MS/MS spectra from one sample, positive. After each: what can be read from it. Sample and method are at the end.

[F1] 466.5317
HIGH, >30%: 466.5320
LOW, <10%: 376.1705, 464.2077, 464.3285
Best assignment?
Best ion formula, uncertain: C32H68N+. A better scan would help confirm this. It comes off at 738 s.

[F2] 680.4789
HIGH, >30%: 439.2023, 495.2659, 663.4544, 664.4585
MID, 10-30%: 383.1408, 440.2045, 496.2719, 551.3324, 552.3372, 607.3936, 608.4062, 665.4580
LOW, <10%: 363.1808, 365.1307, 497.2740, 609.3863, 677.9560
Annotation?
[M+NH4]+ of C42H63O4P, probably Tris(2,4-di-tert-butylphenyl)phosphate, CC(C)(C)c1ccc(OP(=O)(Oc2ccc(C(C)(C)C)cc2C(C)(C)C)Oc2ccc(C(C)(C)C)cc2C(C)(C)C)c(C(C)(C)C)c1. Class: Organic phosphoric acids and derivatives. It comes off at 671 s.
Fragment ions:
- m/z 664.4585 C42H65O4P+•
- m/z 663.4544 C42H64O4P+ loss of NH3
- m/z 607.3936 C38H56O4P+ loss of C4H11N
- m/z 495.2659 C30H40O4P+
- m/z 439.2023 C26H32O4P+
- m/z 383.1408 C22H24O4P+
Candidates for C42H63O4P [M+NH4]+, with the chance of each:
- Tris(2,4-di-tert-butylphenyl)phosphate, CC(C)(C)c1ccc(OP(=O)(Oc2ccc(C(C)(C)C)cc2C(C)(C)C)Oc2ccc(C(C)(C)C)cc2C(C)(C)C)c(C(C)(C)C)c1 (83%)
- other (17%)

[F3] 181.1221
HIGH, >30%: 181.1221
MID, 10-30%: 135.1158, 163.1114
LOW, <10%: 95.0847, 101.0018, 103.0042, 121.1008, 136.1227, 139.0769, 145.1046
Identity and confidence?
Tentatively Dihydroactinidiolide, CC1(C)CCCC2(C)OC(=O)C=C12 (C11H16O2, [M+H]+). It comes off at 192 s.
Fragment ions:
- m/z 181.1221 precursor
- m/z 163.1114 C11H15O+ loss of H2O
- m/z 135.1158 C10H15+ loss of CH2O2
- m/z 121.1008 C9H13+ loss of C2H4O2
- m/z 95.0847 C7H11+ loss of C4H6O2
Candidates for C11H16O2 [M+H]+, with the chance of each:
- Dihydroactinidiolide, CC1(C)CCCC2(C)OC(=O)C=C12 (51%)
- 6-methyl-3-methylidene-1-oxaspiro[4.5]decan-2-one, C=C1CC2(CCCCC2C)OC1=O (6%)
- C=C1C(=O)OC2(C)CCCCC12C (5%)
- other (38%)

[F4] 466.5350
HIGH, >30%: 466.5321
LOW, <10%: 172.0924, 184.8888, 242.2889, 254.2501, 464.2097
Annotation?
Best ion formula, uncertain: C32H68N+. It comes off at 626 s.

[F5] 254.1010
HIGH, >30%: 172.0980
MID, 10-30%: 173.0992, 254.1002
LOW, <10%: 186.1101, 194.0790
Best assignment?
Best ion formula, uncertain: C10H17NNaO5+. A better scan would help confirm this. It comes off at 735 s.

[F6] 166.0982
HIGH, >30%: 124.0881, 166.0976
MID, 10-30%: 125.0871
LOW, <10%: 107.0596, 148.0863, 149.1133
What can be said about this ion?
Ion C8H12N3O+, likely [M+H]+ of C8H11N3O; structure open. It comes off at 697 s.

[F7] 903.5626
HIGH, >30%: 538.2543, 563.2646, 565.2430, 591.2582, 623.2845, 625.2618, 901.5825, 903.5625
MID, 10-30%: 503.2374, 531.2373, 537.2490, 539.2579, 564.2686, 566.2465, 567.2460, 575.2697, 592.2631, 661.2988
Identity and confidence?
Best ion formula, uncertain: C55H75N4O7+. A better scan would help confirm this. It comes off at 733 s.
Fragment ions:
- m/z 903.5625 precursor
- m/z 661.2988 C39H41N4O6+
- m/z 625.2618 C35H37N4O7+
- m/z 623.2845 C36H39N4O6+
- m/z 591.2582 C35H35N4O5+
- m/z 575.2697 C37H37NO5+•
- m/z 565.2430 C33H33N4O5+
- m/z 563.2646 C34H35N4O4+
- m/z 539.2579 C38H35O3+
- m/z 538.2543 C29H36N3O7+
- m/z 537.2490 C32H33N4O4+
Candidates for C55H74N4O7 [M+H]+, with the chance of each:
- C=Cc1c(C)c2cc3nc(c4c5nc(cc6[nH]c(cc1[nH]2)c(C)c6CC)C(C)=C5C(=O)OC4(O)C(=O)OC)C(CCC(=O)OCC=C(C)CCCC(C)CCCC(C)CCCC(C)C)C3C (16%)
- other (84%)

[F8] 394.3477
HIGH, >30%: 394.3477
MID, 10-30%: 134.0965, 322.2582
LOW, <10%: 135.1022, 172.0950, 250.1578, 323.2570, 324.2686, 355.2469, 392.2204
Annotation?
Ion formula C28H44N+; adduct and structure open. A better scan would help confirm this. It comes off at 658 s.

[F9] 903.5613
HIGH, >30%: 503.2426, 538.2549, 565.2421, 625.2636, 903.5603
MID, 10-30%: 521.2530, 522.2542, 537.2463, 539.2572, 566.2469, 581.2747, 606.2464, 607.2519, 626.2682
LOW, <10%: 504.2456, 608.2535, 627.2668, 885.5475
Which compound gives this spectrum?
Ion C55H75N4O7+, likely [M+H]+ of C55H74N4O7; structure open. It comes off at 739 s.
Fragment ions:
- m/z 903.5603 precursor
- m/z 885.5475 C55H73N4O6+ loss of H2O
- m/z 625.2636 C35H37N4O7+
- m/z 607.2519 C35H35N4O6+
- m/z 606.2464 C37H36NO7+
- m/z 581.2747 C34H37N4O5+
- m/z 565.2421 C33H33N4O5+
Candidates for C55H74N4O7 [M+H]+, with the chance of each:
- C=Cc1c(C)c2cc3nc(c4c5nc(cc6[nH]c(cc1[nH]2)c(C)c6CC)C(C)=C5C(=O)OC4(O)C(=O)OC)C(CCC(=O)OCC=C(C)CCCC(C)CCCC(C)CCCC(C)C)C3C (53%)
- other (47%)

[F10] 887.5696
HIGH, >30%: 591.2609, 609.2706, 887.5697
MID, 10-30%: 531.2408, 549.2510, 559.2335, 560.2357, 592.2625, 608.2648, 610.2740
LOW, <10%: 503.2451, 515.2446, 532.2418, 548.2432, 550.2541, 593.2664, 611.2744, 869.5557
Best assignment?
Best ion formula, uncertain: C55H75N4O6+. Class: Tetrapyrroles and derivatives. A better scan would help confirm this. It comes off at 652 s.
Fragment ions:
- m/z 887.5697 precursor
- m/z 869.5557 C55H73N4O5+ loss of H2O
- m/z 609.2706 C35H37N4O6+
- m/z 608.2648 C35H36N4O6+•
- m/z 591.2609 C35H35N4O5+
- m/z 559.2335 C34H31N4O4+
- m/z 549.2510 C33H33N4O4+
- m/z 548.2432 C35H34NO5+
- m/z 531.2408 C33H31N4O3+
Candidates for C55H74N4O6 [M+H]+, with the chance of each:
- Bacteriochlorophyll B, CC=C1c2cc3[nH]c4c(c3C)C(=O)C(C(=O)OC)c4c3nc(cc4[nH]c(cc(n2)C1C)c(C(C)=O)c4C)C(C)C3CCC(=O)OCC=C(C)CCCC(C)CCCC(C)CCCC(C)C (17%)
- C=Cc1c2[nH]c(c1C)C=C1NC(=C3c4[nH]c(c(C)c4C(=O)C3C(=O)OC)C=c3[nH]c(c(C=O)c3CC)=C2)C(CCC(=O)OCC=C(C)CCCC(C)CCCC(C)CCCC(C)C)C1C (3%)
- other (80%)

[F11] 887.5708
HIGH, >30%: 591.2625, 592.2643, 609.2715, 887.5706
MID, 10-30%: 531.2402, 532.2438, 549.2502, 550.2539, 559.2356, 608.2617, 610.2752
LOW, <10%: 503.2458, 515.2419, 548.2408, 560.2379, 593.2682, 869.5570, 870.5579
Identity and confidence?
Best ion formula, uncertain: C55H75N4O6+. A better scan would help confirm this. It comes off at 683 s.
Fragment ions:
- m/z 887.5706 precursor
- m/z 869.5570 C55H73N4O5+ loss of H2O
- m/z 609.2715 C35H37N4O6+
- m/z 608.2617 C35H36N4O6+•
- m/z 591.2625 C35H35N4O5+
- m/z 559.2356 C34H31N4O4+
- m/z 549.2502 C33H33N4O4+
- m/z 548.2408 C35H34NO5+
- m/z 532.2438 C30H34N3O6+
- m/z 531.2402 C33H31N4O3+
Candidates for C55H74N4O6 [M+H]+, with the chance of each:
- Bacteriochlorophyll B, CC=C1c2cc3[nH]c4c(c3C)C(=O)C(C(=O)OC)c4c3nc(cc4[nH]c(cc(n2)C1C)c(C(C)=O)c4C)C(C)C3CCC(=O)OCC=C(C)CCCC(C)CCCC(C)CCCC(C)C (13%)
- C=Cc1c(=CO)c2cc3nc(c4c5nc(cc6[nH]c(cc1[nH]2)c(C)c6CC)=C(C)C5=C(O)C4C(=O)OC)C(CCC(=O)OCC=C(C)CCCC(C)CCCC(C)CCCC(C)C)C3C (4%)
- C=Cc1c2[nH]c(c1C)C=C1NC(=C3c4[nH]c(c(C)c4C(=O)C3C(=O)OC)C=c3[nH]c(c(C=O)c3CC)=C2)C(CCC(=O)OCC=C(C)CCCC(C)CCCC(C)CCCC(C)C)C1C (3%)
- other (80%)

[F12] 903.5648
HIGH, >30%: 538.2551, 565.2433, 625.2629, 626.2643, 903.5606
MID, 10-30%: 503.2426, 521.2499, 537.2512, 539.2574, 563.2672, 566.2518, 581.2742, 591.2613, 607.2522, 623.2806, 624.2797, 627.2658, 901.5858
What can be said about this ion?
Best ion formula, uncertain: C55H75N4O7+. A better scan would help confirm this. It comes off at 734 s.
Fragment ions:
- m/z 903.5606 precursor
- m/z 625.2629 C35H37N4O7+
- m/z 624.2797 C37H40N2O7+•
- m/z 607.2522 C35H35N4O6+
- m/z 591.2613 C35H35N4O5+
- m/z 581.2742 C34H37N4O5+
- m/z 566.2518 C35H36NO6+
- m/z 565.2433 C33H33N4O5+
- m/z 563.2672 C34H35N4O4+
- m/z 537.2512 C32H33N4O4+
- m/z 521.2499 C31H37O7+
Candidates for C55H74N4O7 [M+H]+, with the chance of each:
- C=Cc1c(C)c2cc3nc(c4c5nc(cc6[nH]c(cc1[nH]2)c(C)c6CC)C(C)=C5C(=O)OC4(O)C(=O)OC)C(CCC(=O)OCC=C(C)CCCC(C)CCCC(C)CCCC(C)C)C3C (16%)
- other (84%)

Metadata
Source: Cyanobacteria
Instrument: maXis
Title: Cyanobacteria Plate 32 33 34
